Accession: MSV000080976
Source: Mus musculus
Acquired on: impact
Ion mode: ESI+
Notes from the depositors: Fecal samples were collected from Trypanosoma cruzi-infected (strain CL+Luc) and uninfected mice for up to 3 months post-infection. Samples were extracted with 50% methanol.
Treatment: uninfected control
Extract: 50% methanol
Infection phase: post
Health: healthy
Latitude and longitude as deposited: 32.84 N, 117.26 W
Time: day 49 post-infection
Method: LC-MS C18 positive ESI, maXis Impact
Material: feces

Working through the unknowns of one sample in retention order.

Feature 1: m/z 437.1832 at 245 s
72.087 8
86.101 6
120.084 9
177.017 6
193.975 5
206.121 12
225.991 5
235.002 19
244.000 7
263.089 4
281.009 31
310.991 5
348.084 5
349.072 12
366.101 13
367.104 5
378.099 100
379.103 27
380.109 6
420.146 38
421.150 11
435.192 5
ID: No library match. Ranked ion formulas (unconfirmed): C23H25N4O5+, score 0.33.

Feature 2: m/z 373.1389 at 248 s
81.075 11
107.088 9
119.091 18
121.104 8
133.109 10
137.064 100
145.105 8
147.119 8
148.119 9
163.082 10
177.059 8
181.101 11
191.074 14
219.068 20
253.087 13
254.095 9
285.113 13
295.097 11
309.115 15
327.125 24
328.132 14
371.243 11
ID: Likely calcium adduct ion: CaC12H29O10+.

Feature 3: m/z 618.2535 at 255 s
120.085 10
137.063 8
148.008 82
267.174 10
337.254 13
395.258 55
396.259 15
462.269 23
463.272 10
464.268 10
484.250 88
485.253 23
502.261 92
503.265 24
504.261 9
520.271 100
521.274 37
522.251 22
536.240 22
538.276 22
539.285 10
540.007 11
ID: Best ion formula, uncertain: C26H46NNaO10PS+.
Peak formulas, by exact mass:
148.008 = C4H6NO3S+
137.063 = C5H13O2S+
120.085 = C5H14NS+
Possible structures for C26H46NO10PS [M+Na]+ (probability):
CC(CCC(=O)NCCS(=O)(=O)O)C1CCC2C3C(O)CC4CC(OP(=O)(O)O)CCC4(C)C3CC(O)C12C 0.15
none of these 0.85

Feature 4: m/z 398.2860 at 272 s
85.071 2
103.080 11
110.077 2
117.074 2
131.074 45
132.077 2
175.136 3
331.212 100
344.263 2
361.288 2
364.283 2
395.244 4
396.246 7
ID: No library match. Ranked ion formulas (unconfirmed): C21H40N3O2S+, score 0.08.

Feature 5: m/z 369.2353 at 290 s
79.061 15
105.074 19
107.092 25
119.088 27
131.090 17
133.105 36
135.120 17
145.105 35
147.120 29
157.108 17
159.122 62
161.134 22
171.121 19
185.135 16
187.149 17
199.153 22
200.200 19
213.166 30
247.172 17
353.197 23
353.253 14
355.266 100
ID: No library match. No formula scored well.

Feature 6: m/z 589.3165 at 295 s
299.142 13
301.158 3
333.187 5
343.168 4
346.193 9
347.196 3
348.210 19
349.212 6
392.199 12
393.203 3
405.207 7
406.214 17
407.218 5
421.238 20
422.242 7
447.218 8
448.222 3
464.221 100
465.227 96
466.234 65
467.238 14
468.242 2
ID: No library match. Ranked ion formulas (unconfirmed): C31H45N2O9+, score 0.08.

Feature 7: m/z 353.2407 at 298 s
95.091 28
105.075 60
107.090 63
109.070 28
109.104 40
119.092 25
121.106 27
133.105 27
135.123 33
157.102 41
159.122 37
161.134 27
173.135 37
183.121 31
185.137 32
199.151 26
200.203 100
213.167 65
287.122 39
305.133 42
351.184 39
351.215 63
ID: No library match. No formula scored well.

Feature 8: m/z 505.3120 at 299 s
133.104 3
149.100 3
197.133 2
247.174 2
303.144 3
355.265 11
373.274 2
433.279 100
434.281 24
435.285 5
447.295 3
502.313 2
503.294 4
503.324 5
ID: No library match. Ranked ion formulas (unconfirmed): C28H45N2O4S+, score 0.18.

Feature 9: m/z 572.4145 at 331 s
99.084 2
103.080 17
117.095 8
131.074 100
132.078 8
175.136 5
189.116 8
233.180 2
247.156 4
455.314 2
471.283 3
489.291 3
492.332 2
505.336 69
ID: Best ion formula, uncertain: C31H58NO8+. The call may need more than this one scan.
Peak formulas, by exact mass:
247.156 = C12H23O5+

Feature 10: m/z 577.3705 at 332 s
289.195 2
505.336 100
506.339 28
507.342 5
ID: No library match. Ranked ion formulas (unconfirmed): C33H54O6P+, score 0.09.

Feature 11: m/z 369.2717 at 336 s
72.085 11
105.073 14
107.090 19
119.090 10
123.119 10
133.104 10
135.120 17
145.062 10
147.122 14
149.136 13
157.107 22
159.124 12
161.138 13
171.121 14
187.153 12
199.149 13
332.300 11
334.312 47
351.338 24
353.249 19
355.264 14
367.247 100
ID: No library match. No formula scored well.

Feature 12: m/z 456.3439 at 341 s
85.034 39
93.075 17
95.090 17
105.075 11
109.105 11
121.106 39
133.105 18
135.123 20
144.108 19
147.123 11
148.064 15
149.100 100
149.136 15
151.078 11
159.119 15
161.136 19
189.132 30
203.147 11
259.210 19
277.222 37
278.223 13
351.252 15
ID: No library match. No formula scored well.

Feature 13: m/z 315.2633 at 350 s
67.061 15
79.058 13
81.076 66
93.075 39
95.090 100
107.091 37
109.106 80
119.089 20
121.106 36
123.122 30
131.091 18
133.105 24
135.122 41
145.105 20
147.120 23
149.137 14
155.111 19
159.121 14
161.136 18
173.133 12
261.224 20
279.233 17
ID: Best ion formula, uncertain: C17H35N2O3+. The call may need more than this one scan. Some main peaks are unassigned, so the spectrum may be mixed.

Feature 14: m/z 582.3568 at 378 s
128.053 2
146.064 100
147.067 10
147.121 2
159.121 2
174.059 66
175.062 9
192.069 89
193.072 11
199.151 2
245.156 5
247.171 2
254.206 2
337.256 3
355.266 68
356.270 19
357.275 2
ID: Best ion formula, uncertain: C30H50N3O6S+. The selected precursor is its M+2 isotope peak.

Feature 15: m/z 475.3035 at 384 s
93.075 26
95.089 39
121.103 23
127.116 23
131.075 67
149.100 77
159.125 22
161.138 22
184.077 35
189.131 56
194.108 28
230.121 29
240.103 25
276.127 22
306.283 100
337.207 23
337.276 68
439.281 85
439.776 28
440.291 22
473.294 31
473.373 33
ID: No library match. No formula scored well. Losses from the precursor: 2 H2O to 439.281.

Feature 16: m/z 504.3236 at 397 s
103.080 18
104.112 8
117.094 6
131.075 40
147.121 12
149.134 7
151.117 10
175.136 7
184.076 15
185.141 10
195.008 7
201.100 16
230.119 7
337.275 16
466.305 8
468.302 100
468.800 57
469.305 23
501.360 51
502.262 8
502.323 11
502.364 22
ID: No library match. No formula scored well. Losses from the precursor: 2 H2O to 468.302.

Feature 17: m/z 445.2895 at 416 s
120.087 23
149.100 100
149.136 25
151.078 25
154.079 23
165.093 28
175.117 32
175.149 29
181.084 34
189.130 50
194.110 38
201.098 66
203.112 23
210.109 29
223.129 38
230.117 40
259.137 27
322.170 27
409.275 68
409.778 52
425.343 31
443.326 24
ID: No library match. No formula scored well.

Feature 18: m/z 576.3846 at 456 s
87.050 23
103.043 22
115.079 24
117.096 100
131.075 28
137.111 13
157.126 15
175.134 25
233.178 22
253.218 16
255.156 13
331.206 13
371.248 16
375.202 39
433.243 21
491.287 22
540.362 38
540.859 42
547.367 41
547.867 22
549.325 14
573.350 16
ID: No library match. No formula scored well. Losses from the precursor: 2 H2O to 540.362.

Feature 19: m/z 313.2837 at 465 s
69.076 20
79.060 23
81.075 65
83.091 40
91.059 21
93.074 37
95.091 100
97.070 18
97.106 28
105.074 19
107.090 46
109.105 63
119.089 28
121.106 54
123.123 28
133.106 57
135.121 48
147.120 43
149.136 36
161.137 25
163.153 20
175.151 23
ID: Best ion formula, uncertain: C18H37N2O2+. A better scan would help confirm this. Some main peaks are unassigned, so the spectrum may be mixed.

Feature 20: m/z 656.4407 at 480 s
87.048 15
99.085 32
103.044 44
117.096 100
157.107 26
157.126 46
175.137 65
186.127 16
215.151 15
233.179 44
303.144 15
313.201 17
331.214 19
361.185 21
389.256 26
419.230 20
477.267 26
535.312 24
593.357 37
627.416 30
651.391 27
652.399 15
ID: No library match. No formula scored well.

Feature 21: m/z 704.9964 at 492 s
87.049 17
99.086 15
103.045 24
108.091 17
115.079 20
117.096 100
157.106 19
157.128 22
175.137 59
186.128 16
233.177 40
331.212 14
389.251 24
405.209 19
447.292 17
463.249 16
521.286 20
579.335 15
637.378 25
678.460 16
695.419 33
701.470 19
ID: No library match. No formula scored well.

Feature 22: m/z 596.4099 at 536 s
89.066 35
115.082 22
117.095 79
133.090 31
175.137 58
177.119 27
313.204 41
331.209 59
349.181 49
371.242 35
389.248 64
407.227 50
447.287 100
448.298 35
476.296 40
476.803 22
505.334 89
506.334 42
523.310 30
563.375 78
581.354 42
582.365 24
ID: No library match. No formula scored well.
